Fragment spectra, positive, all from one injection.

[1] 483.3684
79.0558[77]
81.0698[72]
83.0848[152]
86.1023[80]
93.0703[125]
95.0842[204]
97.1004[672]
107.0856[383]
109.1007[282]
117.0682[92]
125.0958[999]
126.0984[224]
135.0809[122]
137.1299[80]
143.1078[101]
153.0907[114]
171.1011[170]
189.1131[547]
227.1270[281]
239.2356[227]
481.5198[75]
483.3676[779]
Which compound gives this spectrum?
Best ion formula, uncertain: C28H51O6+. May be an in-source fragment. (p = 0.89). Retention time: 463 s.
Peak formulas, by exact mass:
483.3676 C28H51O6+ precursor
239.2356 C16H31O+
227.1270 C12H19O4+
189.1131 C9H17O4+
171.1011 C9H15O3+
153.0907 C9H13O2+
135.0809 C9H11O+
125.0958 C8H13O+
109.1007 C8H13+
107.0856 C8H11+
97.1004 C7H13+
93.0703 C7H9+
83.0848 C6H11+
81.0698 C6H9+

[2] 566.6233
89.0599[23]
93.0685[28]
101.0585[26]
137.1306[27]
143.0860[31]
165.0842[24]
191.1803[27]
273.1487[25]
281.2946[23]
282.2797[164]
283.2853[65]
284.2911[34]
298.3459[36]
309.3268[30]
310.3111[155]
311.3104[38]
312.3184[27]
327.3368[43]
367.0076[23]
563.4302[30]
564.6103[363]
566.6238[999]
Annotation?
Best ion formula, uncertain: C38H80NO+. Retention time: 472 s.

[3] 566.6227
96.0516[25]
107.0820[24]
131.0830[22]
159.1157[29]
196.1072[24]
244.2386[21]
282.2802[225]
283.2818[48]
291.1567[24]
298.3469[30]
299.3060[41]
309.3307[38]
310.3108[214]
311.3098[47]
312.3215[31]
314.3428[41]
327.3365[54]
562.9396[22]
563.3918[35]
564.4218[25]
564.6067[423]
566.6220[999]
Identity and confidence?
Best ion formula, uncertain: C38H80NO+. Retention time: 483 s.

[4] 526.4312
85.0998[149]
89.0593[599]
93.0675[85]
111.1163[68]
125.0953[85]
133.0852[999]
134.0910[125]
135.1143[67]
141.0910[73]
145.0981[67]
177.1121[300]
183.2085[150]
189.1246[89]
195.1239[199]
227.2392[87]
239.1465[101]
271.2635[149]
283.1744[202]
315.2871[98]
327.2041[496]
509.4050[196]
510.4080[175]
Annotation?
Best ion formula, uncertain: C27H60NO8+. Class: Organooxygen compounds. (p = 0.81). Retention time: 401 s.
Peak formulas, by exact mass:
509.4050 C27H57O8+
283.1744 C12H27O7+
271.2635 C17H35O2+
195.1239 C8H19O5+
141.0910 C8H13O2+
125.0953 C8H13O+
111.1163 C8H15+

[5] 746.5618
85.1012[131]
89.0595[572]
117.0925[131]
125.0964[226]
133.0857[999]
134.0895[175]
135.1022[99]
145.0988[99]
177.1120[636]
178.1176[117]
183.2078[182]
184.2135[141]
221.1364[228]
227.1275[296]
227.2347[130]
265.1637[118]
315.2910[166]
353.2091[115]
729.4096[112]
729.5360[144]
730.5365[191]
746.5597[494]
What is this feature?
Likely formula C37H76O13 ([M+NH4]+, ion C37H80NO13+). Class: Organooxygen compounds. (p = 0.75). Retention time: 398 s.
Peak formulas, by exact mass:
746.5597 C37H80NO13+ precursor
729.5360 C37H77O13+
353.2091 C23H29O3+
315.2910 C19H39O3+
265.1637 C12H25O6+
227.1275 C12H19O4+
177.1120 C8H17O4+
135.1022 C6H15O3+
133.0857 C6H13O3+
125.0964 C8H13O+
89.0595 C4H9O2+
85.1012 C6H13+
Possible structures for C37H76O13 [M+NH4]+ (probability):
CCCCCCCCCCCCCOCCOCCOCCOCCOCCOCCOCCOCCOCCOCCOCCOCCO, p=0.31
CC(C)CCCCCCCCCCOCCOCCOCCOCCOCCOCCOCCOCCOCCOCCOCCOCCO, p=0.04
other, p=0.65

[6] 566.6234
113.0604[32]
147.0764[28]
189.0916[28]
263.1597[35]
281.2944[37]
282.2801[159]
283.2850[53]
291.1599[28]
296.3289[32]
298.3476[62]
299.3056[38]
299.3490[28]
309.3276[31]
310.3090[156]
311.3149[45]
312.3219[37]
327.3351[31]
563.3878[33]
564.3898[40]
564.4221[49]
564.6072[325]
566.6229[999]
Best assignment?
Best ion formula, uncertain: C38H80NO+. Retention time: 481 s.

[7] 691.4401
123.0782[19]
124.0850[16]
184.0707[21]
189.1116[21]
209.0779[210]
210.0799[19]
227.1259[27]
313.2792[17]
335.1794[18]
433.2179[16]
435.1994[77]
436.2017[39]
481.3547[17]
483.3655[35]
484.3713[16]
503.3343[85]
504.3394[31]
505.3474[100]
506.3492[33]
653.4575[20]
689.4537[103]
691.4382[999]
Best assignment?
Best ion formula, uncertain: C37H64NaO10+. Retention time: 483 s.
Peak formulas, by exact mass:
691.4382 C37H64NaO10+ precursor
505.3474 C28H50NaO6+
481.3547 C28H49O6+
435.1994 C21H32NaO8+
433.2179 C22H34NaO7+
227.1259 C10H20NaO4+
209.0779 C9H14NaO4+
189.1116 C9H17O4+
123.0782 C6H12NaO+

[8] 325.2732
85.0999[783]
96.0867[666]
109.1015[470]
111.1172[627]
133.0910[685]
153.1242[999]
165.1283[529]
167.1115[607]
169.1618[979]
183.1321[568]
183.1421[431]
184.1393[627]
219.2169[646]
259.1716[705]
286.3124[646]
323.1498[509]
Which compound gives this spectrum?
Best ion formula, uncertain: C20H37O3+. This scan alone may not settle the call. Some main peaks are unassigned, so the spectrum may be mixed. Retention time: 446 s.

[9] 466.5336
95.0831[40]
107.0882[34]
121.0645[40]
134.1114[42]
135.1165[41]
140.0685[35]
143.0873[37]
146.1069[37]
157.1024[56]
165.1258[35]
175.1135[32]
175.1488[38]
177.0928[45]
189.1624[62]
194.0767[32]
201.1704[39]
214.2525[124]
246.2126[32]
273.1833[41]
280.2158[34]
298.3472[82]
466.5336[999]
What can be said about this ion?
Best ion formula, uncertain: C32H68N+. Retention time: 446 s.

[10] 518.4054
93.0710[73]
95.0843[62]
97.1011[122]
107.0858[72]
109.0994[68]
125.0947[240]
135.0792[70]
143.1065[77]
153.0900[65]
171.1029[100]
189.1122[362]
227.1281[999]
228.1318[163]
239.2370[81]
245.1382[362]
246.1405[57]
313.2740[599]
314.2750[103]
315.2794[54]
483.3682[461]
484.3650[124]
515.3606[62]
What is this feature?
Best ion formula, uncertain: C28H56NO7+. Retention time: 463 s.
Peak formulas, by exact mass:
484.3650 C27H50NO6+
483.3682 C28H51O6+
313.2740 C19H37O3+
245.1382 C12H21O5+
239.2370 C16H31O+
227.1281 C12H19O4+
189.1122 C9H17O4+
153.0900 C9H13O2+
143.1065 C8H15O2+
107.0858 C8H11+
97.1011 C7H13+

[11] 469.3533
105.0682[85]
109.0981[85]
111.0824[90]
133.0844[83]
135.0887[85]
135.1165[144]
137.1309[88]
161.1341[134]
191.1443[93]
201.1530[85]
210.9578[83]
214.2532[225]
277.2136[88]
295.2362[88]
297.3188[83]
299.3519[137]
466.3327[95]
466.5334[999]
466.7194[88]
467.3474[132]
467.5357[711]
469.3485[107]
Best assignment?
Low-mass fragments fit 135.1165 C10H15+. Retention time: 449 s.

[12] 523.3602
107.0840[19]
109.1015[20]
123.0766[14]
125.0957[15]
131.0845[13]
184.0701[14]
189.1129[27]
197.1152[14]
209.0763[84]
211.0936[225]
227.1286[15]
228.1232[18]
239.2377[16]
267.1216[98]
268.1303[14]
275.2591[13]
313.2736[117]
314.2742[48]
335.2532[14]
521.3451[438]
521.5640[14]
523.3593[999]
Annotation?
Composition C28H52NaO7+; not identified further. Retention time: 460 s.

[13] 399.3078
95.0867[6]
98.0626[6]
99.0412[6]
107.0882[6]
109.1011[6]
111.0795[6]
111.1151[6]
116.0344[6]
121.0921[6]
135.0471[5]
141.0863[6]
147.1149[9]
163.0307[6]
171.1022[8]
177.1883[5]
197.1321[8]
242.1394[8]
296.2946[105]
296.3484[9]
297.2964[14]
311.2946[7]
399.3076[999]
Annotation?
Low-mass fragments fit 171.1022 C9H15O3+, 116.0344 C4H6NO3+, 109.1011 C8H13+. Retention time: 405 s.

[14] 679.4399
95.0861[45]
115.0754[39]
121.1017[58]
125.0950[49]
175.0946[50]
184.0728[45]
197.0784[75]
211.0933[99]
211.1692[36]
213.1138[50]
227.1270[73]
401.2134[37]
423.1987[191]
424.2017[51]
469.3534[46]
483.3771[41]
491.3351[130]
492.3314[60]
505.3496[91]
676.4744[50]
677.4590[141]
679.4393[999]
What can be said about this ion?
Best ion formula, uncertain: C36H64NaO10+. Retention time: 480 s.
Peak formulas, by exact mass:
679.4393 C36H64NaO10+ precursor
469.3534 C27H49O6+
423.1987 C20H32NaO8+
401.2134 C18H34NaO8+
227.1270 C12H19O4+
211.1692 C13H23O2+
211.0933 C9H16NaO4+
197.0784 C8H14NaO4+
184.0728 C9H12O4+•
121.1017 C9H13+
115.0754 C6H11O2+
95.0861 C7H11+

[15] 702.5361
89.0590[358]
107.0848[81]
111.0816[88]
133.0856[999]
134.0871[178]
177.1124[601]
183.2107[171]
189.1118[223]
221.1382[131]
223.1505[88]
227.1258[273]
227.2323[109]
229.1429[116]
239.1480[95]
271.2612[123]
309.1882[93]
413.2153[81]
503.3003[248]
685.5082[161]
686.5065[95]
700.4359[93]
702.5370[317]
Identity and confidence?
Likely formula C35H72O12 ([M+NH4]+, ion C35H76NO12+). Class: Organooxygen compounds. (p = 0.75). Retention time: 400 s.
Peak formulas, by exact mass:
702.5370 C35H76NO12+ precursor
686.5065 C34H72NO12+
685.5082 C35H73O12+
239.1480 C10H23O6+
229.1429 C12H21O4+
221.1382 C10H21O5+
189.1118 C9H17O4+
183.2107 C13H27+
177.1124 C8H17O4+
133.0856 C6H13O3+
107.0848 C8H11+
89.0590 C4H9O2+
Possible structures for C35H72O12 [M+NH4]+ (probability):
CCCCCCCCCCCCCOCCOCCOCCOCCOCCOCCOCCOCCOCCOCCOCCO, p=0.21
CC(C)CCCCCCCCCCOCCOCCOCCOCCOCCOCCOCCOCCOCCOCCOCCO, p=0.06
other, p=0.73

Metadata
Species: Homo sapiens
Acquired on: maXis
Study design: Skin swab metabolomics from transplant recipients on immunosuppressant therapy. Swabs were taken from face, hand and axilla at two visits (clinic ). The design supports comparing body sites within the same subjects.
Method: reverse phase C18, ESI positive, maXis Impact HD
Material: hand skin swab
Side: Left
Extract: methanol 100%
Time: lab visit
Treatment: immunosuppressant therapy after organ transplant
Clinical group: transplant recipients, chronic illness
Study: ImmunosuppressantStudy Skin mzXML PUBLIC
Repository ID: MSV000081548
